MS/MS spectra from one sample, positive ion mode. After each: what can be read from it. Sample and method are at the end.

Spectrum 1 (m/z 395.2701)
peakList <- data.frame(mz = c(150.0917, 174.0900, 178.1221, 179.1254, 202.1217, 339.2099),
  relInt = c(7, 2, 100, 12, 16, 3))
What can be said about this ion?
Likely formula C25H34N2O2 ([M+H]+, ion C25H35N2O2+). Eluted at 4.9 min.
Assigned peaks: 150.0917 C9H12NO+ | 178.1221 C11H16NO+ | 202.1217 C13H16NO+

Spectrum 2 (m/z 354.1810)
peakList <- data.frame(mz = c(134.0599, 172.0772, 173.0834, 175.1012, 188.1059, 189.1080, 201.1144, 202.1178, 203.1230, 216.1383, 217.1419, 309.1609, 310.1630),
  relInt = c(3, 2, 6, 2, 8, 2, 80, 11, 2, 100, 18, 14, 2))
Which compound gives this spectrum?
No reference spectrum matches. Ranked ion formulas (unconfirmed): C20H24N3O3+, score 0.85. The first would be C20H23N3O3 as [M+H]+. If C20H24N3O3+: fragments: 309.1609 C19H21N2O2+, 216.1383 C14H18NO+, 188.1059 C12H14NO+. Eluted at 5.8 min.

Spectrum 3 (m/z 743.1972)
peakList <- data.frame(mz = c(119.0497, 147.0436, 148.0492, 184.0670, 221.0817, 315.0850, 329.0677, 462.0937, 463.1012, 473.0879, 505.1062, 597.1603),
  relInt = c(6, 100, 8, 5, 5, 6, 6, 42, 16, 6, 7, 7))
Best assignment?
Best ion formula, uncertain: C39H35O15+. Eluted at 5.8 min.
Assigned peaks: 119.0497 C8H7O+ | 147.0436 C9H7O2+ | 221.0817 C12H13O4+ | 315.0850 C17H15O6+ | 462.0937 C25H18O9+• | 463.1012 C25H19O9+ | 473.0879 C26H17O9+ | 597.1603 C30H29O13+

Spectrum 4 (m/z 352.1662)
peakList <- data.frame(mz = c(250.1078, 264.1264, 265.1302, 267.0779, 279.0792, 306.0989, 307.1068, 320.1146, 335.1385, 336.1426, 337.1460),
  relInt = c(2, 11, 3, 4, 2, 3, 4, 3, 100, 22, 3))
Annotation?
Best ion formula, uncertain: C20H22N3O3+. Eluted at 6.0 min.
Assigned peaks: 264.1264 C17H16N2O+• | 335.1385 C20H19N2O3+ loss of NH3

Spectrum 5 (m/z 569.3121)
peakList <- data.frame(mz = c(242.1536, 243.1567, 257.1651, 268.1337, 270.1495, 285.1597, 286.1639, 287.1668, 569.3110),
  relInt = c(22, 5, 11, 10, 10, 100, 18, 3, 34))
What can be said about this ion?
Best ion formula, uncertain: C34H41N4O4+. Eluted at 6.4 min.
Assigned peaks: 242.1536 C16H20NO+ | 257.1651 C16H21N2O+ | 268.1337 C17H18NO2+ | 270.1495 C17H20NO2+ | 285.1597 C17H21N2O2+ | 569.3110 precursor

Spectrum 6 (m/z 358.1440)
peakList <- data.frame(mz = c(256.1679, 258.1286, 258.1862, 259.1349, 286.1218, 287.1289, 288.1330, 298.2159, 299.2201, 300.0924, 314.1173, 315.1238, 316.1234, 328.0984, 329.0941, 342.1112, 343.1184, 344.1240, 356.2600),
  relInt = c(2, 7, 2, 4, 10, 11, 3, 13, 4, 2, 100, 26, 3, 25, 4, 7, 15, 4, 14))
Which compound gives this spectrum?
Best ion formula, uncertain: C23H20NO3+. Eluted at 6.6 min.
Assigned peaks: 258.1286 C19H16N+ | 286.1218 C20H16NO+ loss of C3H4O2 | 287.1289 C20H17NO+• | 314.1173 C21H16NO2+ loss of C2H4O | 315.1238 C21H17NO2+• | 328.0984 C21H14NO3+ loss of C2H6 | 342.1112 C22H16NO3+ loss of CH4 | 343.1184 C22H17NO3+•

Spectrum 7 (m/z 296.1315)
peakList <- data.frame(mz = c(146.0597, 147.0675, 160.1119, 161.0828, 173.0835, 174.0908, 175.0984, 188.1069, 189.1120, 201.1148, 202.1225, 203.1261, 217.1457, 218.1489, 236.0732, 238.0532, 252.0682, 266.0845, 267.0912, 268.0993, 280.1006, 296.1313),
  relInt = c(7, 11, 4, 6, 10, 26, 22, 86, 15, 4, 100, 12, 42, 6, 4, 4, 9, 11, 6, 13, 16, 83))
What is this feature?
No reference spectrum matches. Ranked ion formulas (unconfirmed): C15H22NO3S+, score 0.64. The first would be C15H21NO3S as [M+H]+. If C15H22NO3S+: fragment formulas: 280.1006 C14H18NO3S+, 268.0993 C13H18NO3S+, 266.0845 C13H16NO3S+, 252.0682 C12H14NO3S+, 238.0532 C11H12NO3S+, 202.1225 C13H16NO+, 188.1069 C12H14NO+, 174.0908 C11H12NO+, 160.1119 C11H14N+, 146.0597 C9H8NO+. Mass differences fit C2H4 to 268.0993. Eluted at 6.8 min.

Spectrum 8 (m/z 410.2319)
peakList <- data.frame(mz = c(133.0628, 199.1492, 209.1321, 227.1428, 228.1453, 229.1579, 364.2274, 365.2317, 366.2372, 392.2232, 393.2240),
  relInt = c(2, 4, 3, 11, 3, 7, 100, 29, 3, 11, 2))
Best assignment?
Likely formula C25H31NO4 ([M+H]+, ion C25H32NO4+). Eluted at 6.8 min.
Assigned peaks: 227.1428 C16H19O+ | 229.1579 C16H21O+ | 364.2274 C24H30NO2+ loss of CH2O2 | 392.2232 C25H30NO3+ loss of H2O

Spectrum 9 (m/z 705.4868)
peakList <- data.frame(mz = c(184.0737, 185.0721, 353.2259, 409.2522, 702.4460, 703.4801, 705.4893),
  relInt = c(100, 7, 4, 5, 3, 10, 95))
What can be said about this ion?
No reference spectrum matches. Ranked ion formulas (unconfirmed): C41H70O7P+, score 0.11. Eluted at 7.9 min.

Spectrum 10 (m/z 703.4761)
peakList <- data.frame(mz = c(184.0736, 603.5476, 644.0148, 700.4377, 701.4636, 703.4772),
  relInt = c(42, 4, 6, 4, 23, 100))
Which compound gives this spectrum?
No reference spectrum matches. Ranked ion formulas (unconfirmed): C39H68NaO9+, score 0.08. Eluted at 8.1 min.

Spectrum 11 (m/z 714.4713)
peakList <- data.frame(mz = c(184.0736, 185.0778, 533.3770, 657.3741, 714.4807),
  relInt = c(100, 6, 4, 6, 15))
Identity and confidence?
Likely formula C38H68NO9P ([M+H]+, ion C38H69NO9P+). Eluted at 8.2 min.
Assigned peaks: 184.0736 C5H15NO4P+

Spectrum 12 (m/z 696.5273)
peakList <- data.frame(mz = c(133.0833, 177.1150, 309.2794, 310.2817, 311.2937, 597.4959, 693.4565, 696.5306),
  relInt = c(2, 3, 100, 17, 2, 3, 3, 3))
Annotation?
Tentatively CCCCCCCCC=CCCCCCCCC(=O)OCCOCCOCCOCCOCCOCCOCCOCCOCCO or a related isomer (C36H70O11, [M+NH4]+). Eluted at 9.0 min.
Assigned peaks: 309.2794 C20H37O2+ | 696.5306 precursor
Structure candidates for C36H70O11 [M+NH4]+, most likely first: CCCCCCCCC=CCCCCCCCC(=O)OCCOCCOCCOCCOCCOCCOCCOCCOCCO (56%) | other (44%)

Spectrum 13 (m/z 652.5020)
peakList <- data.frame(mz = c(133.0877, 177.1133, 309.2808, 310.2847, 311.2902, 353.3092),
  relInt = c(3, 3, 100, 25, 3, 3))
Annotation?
Ion formula C34H70NO10+; adduct and structure open. Eluted at 9.0 min.

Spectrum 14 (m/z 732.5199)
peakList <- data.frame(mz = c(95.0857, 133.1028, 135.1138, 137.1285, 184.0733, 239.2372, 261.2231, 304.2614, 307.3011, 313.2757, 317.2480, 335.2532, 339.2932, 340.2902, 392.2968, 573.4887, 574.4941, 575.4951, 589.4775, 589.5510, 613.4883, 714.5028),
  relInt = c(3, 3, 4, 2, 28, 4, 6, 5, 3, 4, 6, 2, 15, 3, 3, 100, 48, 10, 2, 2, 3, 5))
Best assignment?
Best ion formula, uncertain: C39H75NO9P+. Eluted at 9.5 min.
Assigned peaks: 184.0733 C5H15NO4P+ | 239.2372 C16H31O+ | 317.2480 C21H33O2+ | 339.2932 C24H37N+• | 573.4887 C37H65O4+ | 714.5028 C39H73NO8P+ loss of H2O

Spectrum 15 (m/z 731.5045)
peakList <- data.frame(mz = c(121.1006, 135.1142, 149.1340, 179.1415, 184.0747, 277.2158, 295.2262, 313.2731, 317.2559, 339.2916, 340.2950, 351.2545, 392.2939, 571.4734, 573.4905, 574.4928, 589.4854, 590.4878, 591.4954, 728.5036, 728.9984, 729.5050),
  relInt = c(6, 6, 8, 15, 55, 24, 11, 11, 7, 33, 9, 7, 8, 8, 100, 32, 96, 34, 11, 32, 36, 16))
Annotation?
Best ion formula, uncertain: C39H73NO9P+. What was isolated is the M+1 isotope of that ion. Eluted at 9.6 min.

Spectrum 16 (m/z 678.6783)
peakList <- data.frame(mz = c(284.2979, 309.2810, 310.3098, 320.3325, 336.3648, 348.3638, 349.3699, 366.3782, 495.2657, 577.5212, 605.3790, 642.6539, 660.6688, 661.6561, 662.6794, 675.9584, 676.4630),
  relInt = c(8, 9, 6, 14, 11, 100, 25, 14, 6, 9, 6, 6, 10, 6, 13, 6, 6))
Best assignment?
Probably Cer 44:1;O2, C44H87NO3, as [M+H]+. Eluted at 10.7 min.
Assigned peaks: 310.3098 C20H40NO+ | 320.3325 C22H42N+ | 348.3638 C24H46N+ | 642.6539 C44H84NO+ loss of 2 H2O | 660.6688 C44H86NO2+ loss of H2O

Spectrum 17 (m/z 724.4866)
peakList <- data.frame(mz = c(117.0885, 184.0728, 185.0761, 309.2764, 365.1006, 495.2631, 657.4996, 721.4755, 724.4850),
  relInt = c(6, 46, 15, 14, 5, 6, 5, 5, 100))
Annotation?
Best ion formula, uncertain: C38H72NNaO8P+. This ion alone may not settle the call. Eluted at 10.8 min.
Assigned peaks: 309.2764 C18H38NaO2+ | 724.4850 precursor

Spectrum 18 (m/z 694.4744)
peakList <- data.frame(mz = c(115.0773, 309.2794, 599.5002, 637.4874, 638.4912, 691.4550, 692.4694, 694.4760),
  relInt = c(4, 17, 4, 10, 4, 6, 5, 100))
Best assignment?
A weak lead: PE O-32:3, C37H70NO7P, [M+Na]+. This ion alone may not settle the call. Eluted at 11.2 min.
Assigned peaks: 309.2794 C20H37O2+ | 599.5002 C37H68NaO4+ loss of H2NO3P

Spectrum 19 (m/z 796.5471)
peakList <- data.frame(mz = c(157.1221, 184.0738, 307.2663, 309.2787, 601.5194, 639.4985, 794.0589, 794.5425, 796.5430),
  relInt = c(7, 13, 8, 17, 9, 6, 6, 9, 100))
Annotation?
Best ion formula, uncertain: C44H79NO9P+. Eluted at 11.5 min.
Assigned peaks: 157.1221 C9H17O2+ | 184.0738 C5H15NO4P+ | 309.2787 C20H37O2+ | 601.5194 C39H69O4+ | 796.5430 precursor

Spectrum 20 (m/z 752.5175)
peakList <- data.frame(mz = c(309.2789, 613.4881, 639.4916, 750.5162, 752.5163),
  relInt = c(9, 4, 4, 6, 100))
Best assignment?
Best ion formula, uncertain: C49H71NO3P+. Eluted at 11.6 min.

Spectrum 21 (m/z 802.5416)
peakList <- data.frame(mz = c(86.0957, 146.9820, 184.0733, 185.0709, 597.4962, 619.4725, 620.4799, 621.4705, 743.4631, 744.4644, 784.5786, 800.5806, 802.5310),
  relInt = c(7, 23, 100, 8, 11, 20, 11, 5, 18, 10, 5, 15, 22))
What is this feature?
Best ion formula, uncertain: C44H78NNaO8P+. Class: Glycerophospholipids. Eluted at 13.2 min.
Assigned peaks: 86.0957 C5H12N+ | 146.9820 C2H5NaO4P+ | 597.4962 C34H71NaO4P+ | 743.4631 C41H69NaO8P+ loss of C3H9N | 802.5310 precursor

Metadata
Source given for the study: food metagenome
Acquired on: maXis
Study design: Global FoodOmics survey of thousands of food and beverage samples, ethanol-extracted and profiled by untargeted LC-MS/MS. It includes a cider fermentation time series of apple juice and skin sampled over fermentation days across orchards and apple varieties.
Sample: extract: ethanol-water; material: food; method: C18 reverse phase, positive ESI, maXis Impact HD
Study: GFOP - Food - Plate1-26;28
Keywords: Food, Global FoodOmics, GFOP, Beverage
